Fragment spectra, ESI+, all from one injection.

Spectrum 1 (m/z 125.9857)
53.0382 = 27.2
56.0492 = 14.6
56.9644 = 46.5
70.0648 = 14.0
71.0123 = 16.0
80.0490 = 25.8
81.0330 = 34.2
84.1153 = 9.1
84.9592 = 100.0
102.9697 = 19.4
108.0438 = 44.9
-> Formula: undetermined. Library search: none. The spectrum may be mixed. It comes off at 9.1 min. CE 35.

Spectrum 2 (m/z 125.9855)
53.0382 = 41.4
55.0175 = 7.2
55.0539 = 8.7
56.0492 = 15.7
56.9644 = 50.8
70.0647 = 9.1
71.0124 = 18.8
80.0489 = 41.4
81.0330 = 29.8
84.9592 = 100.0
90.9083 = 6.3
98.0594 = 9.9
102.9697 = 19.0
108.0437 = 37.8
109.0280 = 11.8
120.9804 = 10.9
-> Formula: undetermined. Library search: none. The spectrum may be mixed. It comes off at 9.2 min. CE 35.

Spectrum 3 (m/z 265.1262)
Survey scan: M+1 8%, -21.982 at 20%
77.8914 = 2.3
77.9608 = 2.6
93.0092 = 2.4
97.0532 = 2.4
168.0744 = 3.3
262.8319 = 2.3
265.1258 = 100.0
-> Ion formula C10H18N4NaO3+; adduct and structure open. Another ion of the same compound would help confirm this. It comes off at 9.1 min. CE 35.

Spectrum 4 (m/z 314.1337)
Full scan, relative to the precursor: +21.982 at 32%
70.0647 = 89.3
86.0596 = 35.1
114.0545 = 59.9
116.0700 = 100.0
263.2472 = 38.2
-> Best ion formula, uncertain: C13H20N3O6+. Estimated probability 0.67. It comes off at 9.1 min. CE 35.
Peaks:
  70.0647 C4H8N+
  86.0596 C4H8NO+
  114.0545 C5H8NO2+
  116.0700 C5H10NO2+ (loss of C8H10N2O4)

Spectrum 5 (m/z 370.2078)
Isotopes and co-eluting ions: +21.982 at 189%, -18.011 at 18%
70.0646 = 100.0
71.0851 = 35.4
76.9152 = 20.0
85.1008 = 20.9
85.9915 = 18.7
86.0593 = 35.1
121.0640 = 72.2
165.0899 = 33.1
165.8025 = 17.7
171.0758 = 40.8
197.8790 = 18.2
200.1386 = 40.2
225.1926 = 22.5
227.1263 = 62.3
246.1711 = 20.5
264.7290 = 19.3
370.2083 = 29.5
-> Formula: undetermined. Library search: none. It comes off at 9.2 min. CE 35.

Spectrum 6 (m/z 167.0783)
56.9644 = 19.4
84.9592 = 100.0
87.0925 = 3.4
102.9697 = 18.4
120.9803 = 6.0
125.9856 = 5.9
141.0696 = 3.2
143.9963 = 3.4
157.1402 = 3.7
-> Likely inorganic or metal-containing ion. Estimated probability 0.80. It comes off at 9.1 min. CE 35.

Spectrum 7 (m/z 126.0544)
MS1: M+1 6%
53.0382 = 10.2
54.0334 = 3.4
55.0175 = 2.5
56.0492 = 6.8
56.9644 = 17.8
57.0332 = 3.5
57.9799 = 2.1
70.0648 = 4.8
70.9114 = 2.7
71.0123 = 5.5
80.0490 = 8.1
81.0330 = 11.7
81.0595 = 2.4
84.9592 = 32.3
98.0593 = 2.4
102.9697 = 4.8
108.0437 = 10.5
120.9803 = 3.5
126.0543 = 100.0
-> Likely formula C6H7NO2 ([M+H]+, ion C6H8NO2+). Estimated probability 0.80. It comes off at 9.1 min. CE 35.
Peaks:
  53.0382 C4H5+ (loss of C2H3NO2)
  54.0334 C3H4N+ (loss of C3H4O2)
  55.0175 C3H3O+ (loss of C3H5NO)
  56.0492 C3H6N+ (loss of C3H2O2)
  57.0332 C3H5O+ (loss of C3H3NO)
  70.0648 C4H8N+ (loss of C2O2)
  71.0123 C3H3O2+ (loss of C3H5N)
  80.0490 C5H6N+ (loss of CH2O2)
  81.0330 C5H5O+ (loss of CH3NO)
  98.0593 C5H8NO+ (loss of CO)
  108.0437 C6H6NO+ (loss of H2O)
  126.0543 precursor
Ranked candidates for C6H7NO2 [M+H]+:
  7-methyl-4H-1,4-oxazepin-5-one, CC1=CC(=O)NC=CO1 (0.09)
  2-methyl-4H-1,4-oxazepin-5-one, CC1=CNC(=O)C=CO1 (0.06)
  Cc1occc(=O)c1N (in silico) (0.04)
  2-methyl-1,4-oxazepin-6-ol, CC1=CN=CC(O)=CO1 (0.03)
  Cc1c(N)occc1=O (in silico) (0.03)
  none of these (0.75)

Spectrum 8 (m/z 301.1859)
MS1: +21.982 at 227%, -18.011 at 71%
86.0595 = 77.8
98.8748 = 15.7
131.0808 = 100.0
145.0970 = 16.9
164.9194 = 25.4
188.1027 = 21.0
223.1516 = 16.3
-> Likely formula C13H24N4O4 ([M+H]+, ion C13H25N4O4+). A better scan would help confirm this. Estimated probability 0.93. It comes off at 9.1 min. CE 35.
Peaks:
  86.0595 C4H8NO+
  131.0808 C5H11N2O2+ (loss of C8H14N2O2)
  145.0970 C6H13N2O2+ (loss of C7H12N2O2)
  188.1027 C7H14N3O3+ (loss of C6H11NO)
Ranked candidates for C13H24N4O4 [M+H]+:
  CC(C)CC(N)C(=O)NCC(=O)N1CC(O)CC1C(N)=O (in silico) (0.13)
  CCC(C)C(N)C(=O)NCC(=O)N1CC(O)CC1C(N)=O (in silico) (0.07)
  none of these (0.80)

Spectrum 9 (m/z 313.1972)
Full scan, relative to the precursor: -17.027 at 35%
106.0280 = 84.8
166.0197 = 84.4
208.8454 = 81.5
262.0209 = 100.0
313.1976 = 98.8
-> Ion formula C13H25N6O3+; adduct and structure open. A better scan would help confirm this. Some main peaks are unassigned, so the spectrum may be mixed. It comes off at 9.1 min. CE 35.

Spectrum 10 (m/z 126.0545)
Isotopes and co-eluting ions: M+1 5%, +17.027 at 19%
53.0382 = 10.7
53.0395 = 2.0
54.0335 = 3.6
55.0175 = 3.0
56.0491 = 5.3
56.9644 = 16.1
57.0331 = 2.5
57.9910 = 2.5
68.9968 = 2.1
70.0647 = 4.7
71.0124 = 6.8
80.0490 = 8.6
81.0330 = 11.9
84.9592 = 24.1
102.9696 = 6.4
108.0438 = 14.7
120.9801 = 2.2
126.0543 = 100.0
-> Ion formula C6H8NO2+; adduct and structure open. Possibly formed in the source. Estimated probability 0.98. It comes off at 9.2 min. CE 35.
Peaks:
  53.0382 C4H5+ (loss of C2H3NO2)
  54.0335 C3H4N+ (loss of C3H4O2)
  55.0175 C3H3O+ (loss of C3H5NO)
  56.0491 C3H6N+ (loss of C3H2O2)
  57.0331 C3H5O+ (loss of C3H3NO)
  68.9968 C3HO2+ (loss of C3H7N)
  70.0647 C4H8N+ (loss of C2O2)
  71.0124 C3H3O2+ (loss of C3H5N)
  80.0490 C5H6N+ (loss of CH2O2)
  81.0330 C5H5O+ (loss of CH3NO)
  108.0438 C6H6NO+ (loss of H2O)
  126.0543 precursor

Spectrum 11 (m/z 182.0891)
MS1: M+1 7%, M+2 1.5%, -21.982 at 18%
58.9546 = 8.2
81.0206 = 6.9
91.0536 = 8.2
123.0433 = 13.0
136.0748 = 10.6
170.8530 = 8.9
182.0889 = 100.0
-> Ion formula C6H13N3NaO2+; adduct and structure open. Another ion of the same compound would help confirm this. It comes off at 9.2 min. CE 35.

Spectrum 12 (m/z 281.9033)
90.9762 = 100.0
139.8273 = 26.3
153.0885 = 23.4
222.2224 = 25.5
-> Likely inorganic or metal-containing ion. Estimated probability 0.65. It comes off at 9.1 min. CE 35.

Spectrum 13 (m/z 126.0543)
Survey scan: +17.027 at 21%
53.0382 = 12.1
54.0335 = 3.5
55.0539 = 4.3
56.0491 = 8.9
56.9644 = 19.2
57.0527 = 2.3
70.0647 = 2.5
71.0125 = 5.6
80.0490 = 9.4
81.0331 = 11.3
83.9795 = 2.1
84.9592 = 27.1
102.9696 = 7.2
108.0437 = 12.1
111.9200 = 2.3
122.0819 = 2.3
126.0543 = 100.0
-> Likely formula C6H7NO2 ([M+H]+, ion C6H8NO2+). Estimated probability 0.79. It comes off at 9.2 min. CE 35.
Peaks:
  53.0382 C4H5+ (loss of C2H3NO2)
  54.0335 C3H4N+ (loss of C3H4O2)
  55.0539 C4H7+ (loss of C2HNO2)
  56.0491 C3H6N+ (loss of C3H2O2)
  70.0647 C4H8N+ (loss of C2O2)
  71.0125 C3H3O2+ (loss of C3H5N)
  80.0490 C5H6N+ (loss of CH2O2)
  81.0331 C5H5O+ (loss of CH3NO)
  108.0437 C6H6NO+ (loss of H2O)
  126.0543 precursor
Ranked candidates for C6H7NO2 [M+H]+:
  7-methyl-4H-1,4-oxazepin-5-one, CC1=CC(=O)NC=CO1 (0.09)
  2-methyl-4H-1,4-oxazepin-5-one, CC1=CNC(=O)C=CO1 (0.06)
  Cc1occc(=O)c1N (in silico) (0.04)
  2-methyl-1,4-oxazepin-6-ol, CC1=CN=CC(O)=CO1 (0.03)
  Cc1c(N)occc1=O (in silico) (0.03)
  none of these (0.75)

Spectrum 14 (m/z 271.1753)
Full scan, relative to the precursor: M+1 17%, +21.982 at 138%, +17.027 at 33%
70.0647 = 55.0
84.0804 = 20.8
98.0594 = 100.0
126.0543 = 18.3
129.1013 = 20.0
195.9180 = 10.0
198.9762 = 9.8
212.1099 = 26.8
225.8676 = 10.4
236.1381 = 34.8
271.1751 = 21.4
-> Likely formula C12H22N4O3 ([M+H]+, ion C12H23N4O3+). Estimated probability 0.80. It comes off at 9.1 min. CE 35.
Peaks:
  70.0647 C4H8N+
  84.0804 C5H10N+ (loss of C7H13N3O3)
  98.0594 C5H8NO+ (loss of C7H15N3O2)
  126.0543 C6H8NO2+ (loss of C6H15N3O)
  129.1013 C6H13N2O+ (loss of C6H10N2O2)
  236.1381 C12H18N3O2+ (loss of H2O + NH3)
  271.1751 precursor
Ranked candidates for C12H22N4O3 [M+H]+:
  NCCCCC(NC(=O)C1CCCN1C=O)C(N)=O (in silico) (0.20)
  none of these (0.80)

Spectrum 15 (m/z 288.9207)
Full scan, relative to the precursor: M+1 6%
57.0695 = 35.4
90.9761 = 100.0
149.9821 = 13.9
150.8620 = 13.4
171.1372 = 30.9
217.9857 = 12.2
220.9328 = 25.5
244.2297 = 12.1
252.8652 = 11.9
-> Formula: undetermined. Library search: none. It comes off at 9.1 min. CE 35.

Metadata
Organism: Homo sapiens
Instrument: Obitrap ID-X Tribrid
Time: 2-10 days (fresh, pre-placement)
Method: HILIC, positive ESI, metabolomics
Material: tibial bone
Decomposition stage: Fresh
Clinical group: deceased body donor
Study: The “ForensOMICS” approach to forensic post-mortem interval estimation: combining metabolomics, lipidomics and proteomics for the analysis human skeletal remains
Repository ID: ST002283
